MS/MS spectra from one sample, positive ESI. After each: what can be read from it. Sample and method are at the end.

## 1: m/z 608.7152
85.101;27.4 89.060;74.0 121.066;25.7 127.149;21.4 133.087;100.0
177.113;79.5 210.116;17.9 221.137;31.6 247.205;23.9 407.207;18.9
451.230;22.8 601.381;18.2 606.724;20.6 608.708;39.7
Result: By mass alone: 133.087 C6H13O3+, 89.060 C4H9O2+, 85.101 C6H13+. It comes off at 368 s.

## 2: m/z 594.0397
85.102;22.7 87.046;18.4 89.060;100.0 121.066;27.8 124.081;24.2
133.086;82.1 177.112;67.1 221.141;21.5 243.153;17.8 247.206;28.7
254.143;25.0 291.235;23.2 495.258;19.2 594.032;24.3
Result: By mass alone: 89.060 C4H9O2+, 85.102 C6H13+. It comes off at 367 s.

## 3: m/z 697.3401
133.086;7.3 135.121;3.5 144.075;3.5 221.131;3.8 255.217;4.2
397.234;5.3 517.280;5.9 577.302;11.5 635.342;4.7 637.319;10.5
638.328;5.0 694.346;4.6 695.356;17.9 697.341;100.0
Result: Neutral losses: C2H4O2 to 637.319. Tentative composition C33H54NaO14+. A better scan would help confirm this. (p = 0.81). It comes off at 362 s.

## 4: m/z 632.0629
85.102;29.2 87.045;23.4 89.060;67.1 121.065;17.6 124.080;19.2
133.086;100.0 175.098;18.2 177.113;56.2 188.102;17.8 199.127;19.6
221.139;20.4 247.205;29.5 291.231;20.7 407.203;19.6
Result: By mass alone: 133.086 C6H13O3+, 89.060 C4H9O2+, 85.102 C6H13+. It comes off at 367 s.

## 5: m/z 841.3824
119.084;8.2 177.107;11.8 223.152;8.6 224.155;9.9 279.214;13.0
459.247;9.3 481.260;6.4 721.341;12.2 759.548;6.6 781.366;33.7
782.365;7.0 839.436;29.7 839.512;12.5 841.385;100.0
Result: Tentative composition C41H54N8NaO10+. A better scan would help confirm this. (p = 0.79). It comes off at 358 s.

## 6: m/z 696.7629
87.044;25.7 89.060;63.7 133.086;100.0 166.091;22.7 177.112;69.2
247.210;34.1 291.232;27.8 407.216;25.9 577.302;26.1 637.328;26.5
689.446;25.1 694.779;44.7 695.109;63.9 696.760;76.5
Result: By mass alone: 133.086 C6H13O3+, 89.060 C4H9O2+, 87.044 C4H7O2+. It comes off at 366 s.

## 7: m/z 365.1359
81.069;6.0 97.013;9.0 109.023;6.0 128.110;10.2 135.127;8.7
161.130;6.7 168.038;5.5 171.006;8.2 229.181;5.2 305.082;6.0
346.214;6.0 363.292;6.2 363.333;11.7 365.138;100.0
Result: Tentative composition C20H22NaO5+. This ion alone may not settle the call. It comes off at 361 s.

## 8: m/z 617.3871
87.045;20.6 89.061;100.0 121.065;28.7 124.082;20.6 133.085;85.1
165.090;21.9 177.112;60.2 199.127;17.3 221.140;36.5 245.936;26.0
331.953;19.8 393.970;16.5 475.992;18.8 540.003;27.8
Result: Tentative composition C30H58NaO11+. The call may need more than this one scan. It comes off at 367 s.

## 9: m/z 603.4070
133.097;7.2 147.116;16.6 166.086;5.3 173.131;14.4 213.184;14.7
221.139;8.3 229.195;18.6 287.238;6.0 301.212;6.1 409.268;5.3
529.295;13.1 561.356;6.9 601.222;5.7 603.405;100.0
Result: Composition C30H60NaO10+; not identified further. This ion alone may not settle the call. It comes off at 355 s.

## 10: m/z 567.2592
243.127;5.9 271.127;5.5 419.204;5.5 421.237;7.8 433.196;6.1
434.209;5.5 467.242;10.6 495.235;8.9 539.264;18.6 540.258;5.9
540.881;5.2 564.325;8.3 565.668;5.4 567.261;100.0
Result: Neutral losses: CO to 539.264. It comes off at 355 s.

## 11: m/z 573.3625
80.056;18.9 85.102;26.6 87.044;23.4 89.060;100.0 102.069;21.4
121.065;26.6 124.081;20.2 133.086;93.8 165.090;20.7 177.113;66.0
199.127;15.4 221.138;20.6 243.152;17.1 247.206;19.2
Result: Likely formula C30H52O10 ([M+H]+, ion C30H53O10+). (p = 0.84). It comes off at 368 s.

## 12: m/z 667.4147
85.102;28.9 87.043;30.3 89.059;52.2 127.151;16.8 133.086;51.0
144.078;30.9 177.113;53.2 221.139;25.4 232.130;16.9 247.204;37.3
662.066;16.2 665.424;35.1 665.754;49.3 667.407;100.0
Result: By mass alone: 89.059 C4H9O2+, 87.043 C4H7O2+. It comes off at 365 s.

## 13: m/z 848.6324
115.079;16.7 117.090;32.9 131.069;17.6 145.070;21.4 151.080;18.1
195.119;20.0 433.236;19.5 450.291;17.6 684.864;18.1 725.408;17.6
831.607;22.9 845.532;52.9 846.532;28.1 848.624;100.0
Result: Neutral losses: NH3 to 831.607. Composition C42H90NO15+; not identified further. A better scan would help confirm this. Some main peaks are unassigned, so the spectrum may be mixed. It comes off at 361 s.

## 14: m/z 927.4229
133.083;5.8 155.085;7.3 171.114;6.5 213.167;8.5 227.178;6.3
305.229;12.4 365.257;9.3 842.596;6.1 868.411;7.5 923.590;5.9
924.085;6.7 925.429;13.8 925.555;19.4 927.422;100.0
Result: By mass alone: 155.085 C12H11+. It comes off at 364 s.

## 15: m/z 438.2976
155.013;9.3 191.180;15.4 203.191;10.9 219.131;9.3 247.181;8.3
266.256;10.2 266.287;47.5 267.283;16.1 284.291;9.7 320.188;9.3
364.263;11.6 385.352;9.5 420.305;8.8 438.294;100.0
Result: Main product ions: 364.263 C18H39NO4P+, 191.180 C14H23+. Tentative composition C21H45NO6P+. It comes off at 358 s.

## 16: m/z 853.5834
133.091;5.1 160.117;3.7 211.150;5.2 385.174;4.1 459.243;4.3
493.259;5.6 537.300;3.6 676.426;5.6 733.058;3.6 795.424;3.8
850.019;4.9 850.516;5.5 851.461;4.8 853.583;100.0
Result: Tentative composition C42H86NaO15+. This ion alone may not settle the call. It comes off at 360 s.

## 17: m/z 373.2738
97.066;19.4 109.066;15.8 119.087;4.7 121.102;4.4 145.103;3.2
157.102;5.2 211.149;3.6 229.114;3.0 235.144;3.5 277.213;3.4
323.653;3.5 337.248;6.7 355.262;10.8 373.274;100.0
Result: Neutral losses: H2O to 355.262. Tentative composition C24H37O3+. A better scan would help confirm this. It comes off at 357 s.

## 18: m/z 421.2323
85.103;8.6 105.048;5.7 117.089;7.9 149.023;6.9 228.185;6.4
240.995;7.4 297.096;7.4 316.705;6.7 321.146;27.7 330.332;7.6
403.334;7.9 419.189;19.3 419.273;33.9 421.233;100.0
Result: Composition C18H39NaO7P+; not identified further. A better scan would help confirm this. It comes off at 364 s.

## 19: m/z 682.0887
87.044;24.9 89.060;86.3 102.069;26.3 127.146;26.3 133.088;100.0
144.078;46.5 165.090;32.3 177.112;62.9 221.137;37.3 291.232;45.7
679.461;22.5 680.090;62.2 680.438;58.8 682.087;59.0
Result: By mass alone: 89.060 C4H9O2+, 87.044 C4H7O2+. It comes off at 365 s.

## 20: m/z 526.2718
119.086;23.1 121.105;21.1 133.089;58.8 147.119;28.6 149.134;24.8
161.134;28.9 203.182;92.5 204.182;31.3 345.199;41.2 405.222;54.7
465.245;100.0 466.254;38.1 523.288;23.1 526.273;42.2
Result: Unassigned. It comes off at 362 s.

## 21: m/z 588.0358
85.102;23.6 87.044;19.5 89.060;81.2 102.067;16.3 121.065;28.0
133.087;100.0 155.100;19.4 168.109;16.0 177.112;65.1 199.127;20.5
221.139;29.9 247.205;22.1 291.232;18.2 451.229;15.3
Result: By mass alone: 121.065 C8H9O+, 89.060 C4H9O2+, 87.044 C4H7O2+, 85.102 C6H13+. It comes off at 368 s.

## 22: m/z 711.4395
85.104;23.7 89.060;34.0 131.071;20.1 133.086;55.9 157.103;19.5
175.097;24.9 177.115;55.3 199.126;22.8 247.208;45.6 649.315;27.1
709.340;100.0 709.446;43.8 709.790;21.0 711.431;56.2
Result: By mass alone: 133.086 C6H13O3+, 89.060 C4H9O2+. It comes off at 364 s.

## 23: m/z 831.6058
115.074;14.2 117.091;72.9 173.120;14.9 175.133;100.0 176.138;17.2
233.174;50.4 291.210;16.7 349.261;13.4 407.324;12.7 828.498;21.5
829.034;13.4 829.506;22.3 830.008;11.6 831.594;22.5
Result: Tentative composition C42H87O15+. (p = 0.53). It comes off at 363 s.
Structure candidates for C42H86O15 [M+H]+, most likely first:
  CC(O)COC(C)COC(C)COC(C)COC(C)COC(C)COC(C)COC(C)COC(C)COC(C)COC(C)COC(C)COC(C)COC(C)CO (0.37)
  OCCCOCCCOCCCOCCCOCCCOCCCOCCCOCCCOCCCOCCCOCCCOCCCOCCCOCCCO (0.09)
  not listed (0.54)

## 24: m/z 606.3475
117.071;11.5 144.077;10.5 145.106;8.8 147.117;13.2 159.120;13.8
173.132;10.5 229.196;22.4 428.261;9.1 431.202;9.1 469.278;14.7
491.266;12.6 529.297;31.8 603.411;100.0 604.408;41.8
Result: Tentative composition C29H52NO12+. A better scan would help confirm this. It comes off at 355 s.

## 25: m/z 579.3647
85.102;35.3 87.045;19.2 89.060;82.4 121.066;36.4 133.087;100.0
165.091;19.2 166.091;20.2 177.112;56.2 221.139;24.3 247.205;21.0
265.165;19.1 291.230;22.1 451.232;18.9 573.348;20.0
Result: By mass alone: 89.060 C4H9O2+, 87.045 C4H7O2+. It comes off at 369 s.

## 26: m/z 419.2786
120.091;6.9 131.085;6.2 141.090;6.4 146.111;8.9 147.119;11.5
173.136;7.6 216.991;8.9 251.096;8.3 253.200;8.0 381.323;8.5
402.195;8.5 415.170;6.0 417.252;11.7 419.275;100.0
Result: Peaks explained: 141.090 C8H13O2+, 131.085 C10H11+. Tentative composition C25H39O5+. It comes off at 360 s.

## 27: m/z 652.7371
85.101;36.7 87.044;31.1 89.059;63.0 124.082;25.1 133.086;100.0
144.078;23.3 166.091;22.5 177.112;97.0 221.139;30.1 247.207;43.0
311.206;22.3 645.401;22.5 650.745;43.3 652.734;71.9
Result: By mass alone: 133.086 C6H13O3+, 89.059 C4H9O2+, 87.044 C4H7O2+, 85.101 C6H13+. It comes off at 364 s.

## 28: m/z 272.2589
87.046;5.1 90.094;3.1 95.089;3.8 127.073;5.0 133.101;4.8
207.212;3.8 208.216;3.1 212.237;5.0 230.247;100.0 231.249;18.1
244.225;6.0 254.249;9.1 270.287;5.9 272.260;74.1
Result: Neutral losses: C2H2O to 230.247. Candidate ion formulas, none certain: C16H34NO2+ (48% of fragment height). The first would be C16H33NO2 as [M+H]+. Assuming C16H34NO2+: fragment formulas: 254.249 C16H32NO+, 230.247 C14H32NO+. It comes off at 358 s.

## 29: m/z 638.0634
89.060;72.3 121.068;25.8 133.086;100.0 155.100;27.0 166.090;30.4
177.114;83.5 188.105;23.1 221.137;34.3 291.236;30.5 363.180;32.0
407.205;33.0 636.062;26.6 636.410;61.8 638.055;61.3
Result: By mass alone: 133.086 C6H13O3+, 89.060 C4H9O2+. It comes off at 365 s.

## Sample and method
Organism: Homo sapiens
Instrument: maXis
Study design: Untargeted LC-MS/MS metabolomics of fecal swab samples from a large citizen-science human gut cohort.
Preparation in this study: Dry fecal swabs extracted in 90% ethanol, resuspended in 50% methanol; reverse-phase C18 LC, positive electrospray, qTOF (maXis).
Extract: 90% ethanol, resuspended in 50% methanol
Material: feces
Clinical group: healthy
Study: AmericanGut3K dataset
